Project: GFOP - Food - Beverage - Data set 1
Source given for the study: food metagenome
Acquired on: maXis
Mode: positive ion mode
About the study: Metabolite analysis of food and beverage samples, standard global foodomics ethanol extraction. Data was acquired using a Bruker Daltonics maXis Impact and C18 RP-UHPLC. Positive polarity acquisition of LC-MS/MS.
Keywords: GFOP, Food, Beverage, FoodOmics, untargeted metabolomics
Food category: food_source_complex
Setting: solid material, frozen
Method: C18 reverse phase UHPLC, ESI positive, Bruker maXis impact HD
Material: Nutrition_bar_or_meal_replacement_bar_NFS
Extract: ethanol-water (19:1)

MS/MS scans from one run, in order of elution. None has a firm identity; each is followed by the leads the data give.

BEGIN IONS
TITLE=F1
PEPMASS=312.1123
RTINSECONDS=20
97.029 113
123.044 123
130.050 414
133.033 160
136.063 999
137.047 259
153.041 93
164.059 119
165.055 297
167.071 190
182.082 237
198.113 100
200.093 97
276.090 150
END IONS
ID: Fragments with one fitting formula: 130.050 C5H8NO3+, 123.044 C7H7O2+, 97.029 C5H5O2+. No formula scored well. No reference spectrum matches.

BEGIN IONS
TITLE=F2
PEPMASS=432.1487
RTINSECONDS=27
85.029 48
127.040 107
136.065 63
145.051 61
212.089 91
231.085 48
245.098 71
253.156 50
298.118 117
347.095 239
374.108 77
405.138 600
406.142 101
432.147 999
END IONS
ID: Tentative composition C16H27NNaO11+. Class: Organooxygen compounds. Estimated probability 0.74.
Assigned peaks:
432.147 = precursor
405.138 = C15H26NaO11+
374.108 = C13H21NNaO10+
347.095 = C12H20NaO10+
231.085 = C8H16NaO6+
145.051 = C7H8NNaO+•
127.040 = C6H7O3+
85.029 = C4H5O2+
Candidates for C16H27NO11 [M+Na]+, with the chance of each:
Linustatin, CC(C)(C#N)OC1OC(COC2OC(CO)C(O)C(O)C2O)C(O)C(O)C1O, p=0.19
not listed, p=0.81

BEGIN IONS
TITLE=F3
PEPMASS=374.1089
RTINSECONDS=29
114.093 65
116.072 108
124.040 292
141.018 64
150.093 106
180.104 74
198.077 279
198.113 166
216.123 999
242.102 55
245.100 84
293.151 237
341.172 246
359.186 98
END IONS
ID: Ion C15H20NO10+, likely [M+H]+ of C15H19NO10; structure open.

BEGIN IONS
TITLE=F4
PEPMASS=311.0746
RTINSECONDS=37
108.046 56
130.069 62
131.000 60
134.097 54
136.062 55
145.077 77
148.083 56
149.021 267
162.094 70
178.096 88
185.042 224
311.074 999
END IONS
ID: Tentatively Cc1occc(=O)c1OC1OC(CO)C(O)C(O)C1O or a related isomer (C12H16O8, [M+Na]+).

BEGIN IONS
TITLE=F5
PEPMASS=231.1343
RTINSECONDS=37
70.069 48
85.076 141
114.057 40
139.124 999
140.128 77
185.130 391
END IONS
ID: Tentatively CC(C)C(NN1CCCC1C(=O)O)C(=O)O (C10H18N2O4, [M+H]+). Estimated probability 0.70.
Assigned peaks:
185.130 = C9H17N2O2+
139.124 = C8H15N2+
85.076 = C4H9N2+
Candidates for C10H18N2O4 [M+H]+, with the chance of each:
CC(C)C(NN1CCCC1C(=O)O)C(=O)O, p=0.70
2-(1-carboxybutyldiazenyl)pentanoic acid, CCCC(N=NC(CCC)C(=O)O)C(=O)O, p=0.06
not listed, p=0.24

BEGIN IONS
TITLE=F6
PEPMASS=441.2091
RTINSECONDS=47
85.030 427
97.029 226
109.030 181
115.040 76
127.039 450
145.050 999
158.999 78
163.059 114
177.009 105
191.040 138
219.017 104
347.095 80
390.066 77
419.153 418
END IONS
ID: Tentative composition C17H33N2O11+. Estimated probability 0.54.
Assigned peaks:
145.050 = C6H9O4+
127.039 = C6H7O3+
115.040 = C5H7O3+
109.030 = C6H5O2+
97.029 = C5H5O2+
Candidates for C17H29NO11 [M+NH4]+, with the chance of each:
Neolinustatin, CCC(C)(C#N)OC1OC(COC2OC(CO)C(O)C(O)C2O)C(O)C(O)C1O, p=0.11
not listed, p=0.89

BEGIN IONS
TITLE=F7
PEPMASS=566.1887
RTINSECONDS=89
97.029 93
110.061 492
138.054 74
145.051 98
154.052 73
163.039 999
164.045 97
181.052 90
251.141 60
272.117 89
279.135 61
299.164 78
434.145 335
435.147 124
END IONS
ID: Fragments with one fitting formula: 145.051 C7H5N4+, 110.061 C6H8NO+, 97.029 C5H5O2+. Candidate ion formulas, none certain: C23H34N3NaO10P+, score 0.11. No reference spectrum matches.

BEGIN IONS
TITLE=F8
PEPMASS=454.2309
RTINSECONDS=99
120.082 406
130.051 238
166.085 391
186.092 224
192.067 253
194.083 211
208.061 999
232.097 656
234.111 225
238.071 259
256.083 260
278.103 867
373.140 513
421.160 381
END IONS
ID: Fragments with one fitting formula: 130.051 C5H8NO3+. No formula scored well. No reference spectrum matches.

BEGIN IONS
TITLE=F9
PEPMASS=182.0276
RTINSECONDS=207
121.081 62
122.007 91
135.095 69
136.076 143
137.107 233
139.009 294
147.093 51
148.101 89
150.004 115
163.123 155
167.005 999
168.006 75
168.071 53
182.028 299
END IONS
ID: Candidate ion formulas, none certain: C8H8NO2S+, score 0.42. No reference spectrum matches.

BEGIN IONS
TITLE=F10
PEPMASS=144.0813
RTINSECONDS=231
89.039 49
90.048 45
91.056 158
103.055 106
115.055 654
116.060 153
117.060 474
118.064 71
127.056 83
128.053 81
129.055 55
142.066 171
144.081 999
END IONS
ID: Ion formula C10H10N+; adduct and structure open. This ion alone may not settle the call.

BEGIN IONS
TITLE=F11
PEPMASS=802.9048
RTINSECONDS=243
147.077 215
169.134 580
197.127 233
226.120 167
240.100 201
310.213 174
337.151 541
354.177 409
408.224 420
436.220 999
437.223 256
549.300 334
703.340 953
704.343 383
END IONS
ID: Fragments with one fitting formula: 147.077 C5H11N2O3+. No formula scored well. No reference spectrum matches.

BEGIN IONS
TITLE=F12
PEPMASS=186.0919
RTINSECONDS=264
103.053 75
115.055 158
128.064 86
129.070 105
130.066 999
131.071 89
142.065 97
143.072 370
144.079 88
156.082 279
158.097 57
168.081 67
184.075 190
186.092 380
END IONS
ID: Ion C12H12NO+, likely [M+H]+ of C12H11NO; structure open. Estimated probability 0.86.
Assigned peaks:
186.092 = precursor
168.081 = C12H10N+
158.097 = C11H12N+
156.082 = C11H10N+
142.065 = C10H8N+
130.066 = C9H8N+
129.070 = C10H9+
115.055 = C9H7+

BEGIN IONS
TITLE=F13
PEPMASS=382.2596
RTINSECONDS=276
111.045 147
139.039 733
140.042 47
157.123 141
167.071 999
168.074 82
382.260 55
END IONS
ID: Tentative composition C21H36NO5+. Estimated probability 0.72.
Assigned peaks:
382.260 = precursor
167.071 = C9H11O3+
157.123 = C9H17O2+
139.039 = C7H7O3+
111.045 = C6H7O2+

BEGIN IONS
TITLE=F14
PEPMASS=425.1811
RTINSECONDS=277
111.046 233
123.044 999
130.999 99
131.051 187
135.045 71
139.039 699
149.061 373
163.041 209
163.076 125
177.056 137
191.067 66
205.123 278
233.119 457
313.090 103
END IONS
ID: Tentative composition C21H29O9+. Estimated probability 0.74.
Assigned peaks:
233.119 = C14H17O3+
205.123 = C13H17O2+
177.056 = C10H9O3+
163.076 = C10H11O2+
139.039 = C7H7O3+
135.045 = C8H7O2+
130.999 = C4H3O5+
123.044 = C7H7O2+

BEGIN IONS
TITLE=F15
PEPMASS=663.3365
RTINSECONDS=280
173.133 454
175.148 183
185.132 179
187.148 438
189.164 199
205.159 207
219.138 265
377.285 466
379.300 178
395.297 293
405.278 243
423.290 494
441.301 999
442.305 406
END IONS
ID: Fragments with one fitting formula: 173.133 C13H17+. No formula scored well. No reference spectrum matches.

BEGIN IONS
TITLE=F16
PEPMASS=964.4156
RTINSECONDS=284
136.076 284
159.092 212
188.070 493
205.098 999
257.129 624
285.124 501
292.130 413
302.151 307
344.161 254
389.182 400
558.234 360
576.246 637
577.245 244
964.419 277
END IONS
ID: Fragments with one fitting formula: 159.092 C10H11N2+, 136.076 C8H10NO+. No formula scored well. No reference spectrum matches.

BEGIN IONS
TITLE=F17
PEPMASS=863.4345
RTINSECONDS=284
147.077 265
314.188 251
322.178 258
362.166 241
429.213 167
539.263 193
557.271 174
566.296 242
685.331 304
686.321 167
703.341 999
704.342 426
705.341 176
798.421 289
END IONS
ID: Fragments with one fitting formula: 147.077 C5H11N2O3+. No formula scored well. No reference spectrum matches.

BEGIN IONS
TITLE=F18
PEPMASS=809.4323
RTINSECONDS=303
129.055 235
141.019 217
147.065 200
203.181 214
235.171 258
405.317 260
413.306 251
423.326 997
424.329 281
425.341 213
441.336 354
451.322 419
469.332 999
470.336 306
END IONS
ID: Tentative composition C42H65O15+. Estimated probability 0.86.
Assigned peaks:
469.332 = C30H45O4+
451.322 = C30H43O3+
441.336 = C29H45O3+
425.341 = C29H45O2+
423.326 = C29H43O2+
413.306 = C27H41O3+
405.317 = C29H41O+
235.171 = C15H23O2+
203.181 = C15H23+
147.065 = C6H11O4+
141.019 = C6H5O4+
129.055 = C6H9O3+

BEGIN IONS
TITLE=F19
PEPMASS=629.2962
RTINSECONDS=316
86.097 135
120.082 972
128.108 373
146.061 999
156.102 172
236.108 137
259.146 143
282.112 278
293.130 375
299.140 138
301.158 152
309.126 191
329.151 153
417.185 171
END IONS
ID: Fragments with one fitting formula: 128.108 C7H14NO+, 120.082 C8H10N+, 86.097 C5H12N+. No formula scored well. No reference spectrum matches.

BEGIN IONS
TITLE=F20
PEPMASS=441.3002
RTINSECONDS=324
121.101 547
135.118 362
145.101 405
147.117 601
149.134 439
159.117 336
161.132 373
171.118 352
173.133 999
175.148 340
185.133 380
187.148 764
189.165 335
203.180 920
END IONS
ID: Ion C28H41O4+, likely [M+H]+ of C28H40O4; structure open. Estimated probability 0.86.
Assigned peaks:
203.180 = C15H23+
189.165 = C14H21+
187.148 = C14H19+
185.133 = C14H17+
173.133 = C13H17+
171.118 = C13H15+
159.117 = C12H15+
149.134 = C11H17+
147.117 = C11H15+
135.118 = C10H15+
121.101 = C9H13+

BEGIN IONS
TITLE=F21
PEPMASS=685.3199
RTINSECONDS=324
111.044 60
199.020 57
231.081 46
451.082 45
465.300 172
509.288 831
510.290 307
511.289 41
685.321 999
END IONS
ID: Tentative composition C35H50NaO12+. Estimated probability 0.88.
Assigned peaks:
685.321 = precursor
511.289 = C25H44NaO9+
509.288 = C29H42NaO6+
231.081 = C17H11O+
111.044 = C6H7O2+

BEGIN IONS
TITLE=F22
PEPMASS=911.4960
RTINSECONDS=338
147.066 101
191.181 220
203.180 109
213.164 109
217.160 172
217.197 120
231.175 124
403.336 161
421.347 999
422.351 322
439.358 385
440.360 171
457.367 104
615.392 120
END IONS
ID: No formula scored well. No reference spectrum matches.

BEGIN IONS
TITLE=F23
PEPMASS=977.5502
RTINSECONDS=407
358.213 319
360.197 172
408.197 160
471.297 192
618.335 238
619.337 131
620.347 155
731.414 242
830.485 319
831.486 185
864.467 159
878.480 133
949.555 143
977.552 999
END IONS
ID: Tentatively Cyclolinopeptide E, CCC(C)C1NC(=O)C(Cc2ccccc2)NC(=O)C(C(C)CC)NC(=O)C2CCCN2C(=O)C(Cc2ccccc2)NC(=O)C(C(C)C)NC(=O)C(C(C)CC)NC(=O)C(CC[S+](C)[O-])NC1=O or a related isomer (C51H76N8O9S, [M+H]+). Estimated probability 0.52.
Assigned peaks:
977.552 = precursor
864.467 = C49H64N6O6S+•
Candidates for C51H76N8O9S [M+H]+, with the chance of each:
CCC(C)C1N=C(O)C(Cc2ccccc2)N=C(O)C(CC(C)C)N=C(O)C2CCCN2C(=O)C(Cc2ccccc2)N=C(O)C(C(C)C)N=C(O)C(CC(C)C)N=C(O)C(CC[S+](C)[O-])N=C1O, p=0.30
Cyclolinopeptide E, CCC(C)C1NC(=O)C(Cc2ccccc2)NC(=O)C(C(C)CC)NC(=O)C2CCCN2C(=O)C(Cc2ccccc2)NC(=O)C(C(C)C)NC(=O)C(C(C)CC)NC(=O)C(CC[S+](C)[O-])NC1=O, p=0.10
not listed, p=0.60

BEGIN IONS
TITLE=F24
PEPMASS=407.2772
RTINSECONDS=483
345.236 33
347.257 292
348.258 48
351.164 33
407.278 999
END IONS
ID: Tentative composition C22H40NaO5+. Estimated probability 0.90.
Assigned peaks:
407.278 = precursor
347.257 = C20H36NaO3+

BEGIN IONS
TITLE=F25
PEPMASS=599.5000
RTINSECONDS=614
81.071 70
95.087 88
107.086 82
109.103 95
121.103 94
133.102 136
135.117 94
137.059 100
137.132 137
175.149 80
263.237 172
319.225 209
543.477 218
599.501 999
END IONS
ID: Candidate ion formulas, none certain: C34H67N2O6+, score 0.54. Under C34H67N2O6+: assigned ions: 543.477 C31H63N2O5+, 319.225 C15H31N2O5+, 263.237 C18H31O+, 175.149 C13H19+, 135.117 C10H15+, 133.102 C10H13+, 107.086 C8H11+, 81.071 C6H9+. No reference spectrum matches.

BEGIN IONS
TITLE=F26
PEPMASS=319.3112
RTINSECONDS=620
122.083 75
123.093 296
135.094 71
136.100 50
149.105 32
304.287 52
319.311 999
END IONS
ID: Fragments with one fitting formula: 123.093 C7H11N2+. Candidate ion formulas, none certain: C21H39N2+, score 0.29. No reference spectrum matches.

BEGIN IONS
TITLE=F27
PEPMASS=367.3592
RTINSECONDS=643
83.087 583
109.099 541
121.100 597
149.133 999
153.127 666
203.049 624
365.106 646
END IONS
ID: Ion formula C24H47O2+; adduct and structure open. A better scan would help confirm this.

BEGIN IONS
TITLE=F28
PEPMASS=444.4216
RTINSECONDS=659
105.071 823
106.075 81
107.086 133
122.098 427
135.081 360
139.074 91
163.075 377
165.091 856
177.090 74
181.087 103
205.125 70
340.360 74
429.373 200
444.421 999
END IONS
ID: Fragments with one fitting formula: 135.081 C9H11O+, 107.086 C8H11+. No formula scored well. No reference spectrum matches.

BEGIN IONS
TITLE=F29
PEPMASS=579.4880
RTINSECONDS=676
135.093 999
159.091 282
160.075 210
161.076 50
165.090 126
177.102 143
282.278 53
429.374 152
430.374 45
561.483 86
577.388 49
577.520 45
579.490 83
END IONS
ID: Tentative composition C38H63N2O2+. Estimated probability 0.73.
Assigned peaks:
579.490 = precursor
429.374 = C29H49O2+
160.075 = C10H10NO+
159.091 = C10H11N2+
135.093 = C8H11N2+

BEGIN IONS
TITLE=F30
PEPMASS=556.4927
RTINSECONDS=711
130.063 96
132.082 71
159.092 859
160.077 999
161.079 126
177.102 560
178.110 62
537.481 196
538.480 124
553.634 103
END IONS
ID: Fragments with one fitting formula: 159.092 C10H11N2+, 132.082 C9H10N+. No formula scored well. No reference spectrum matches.
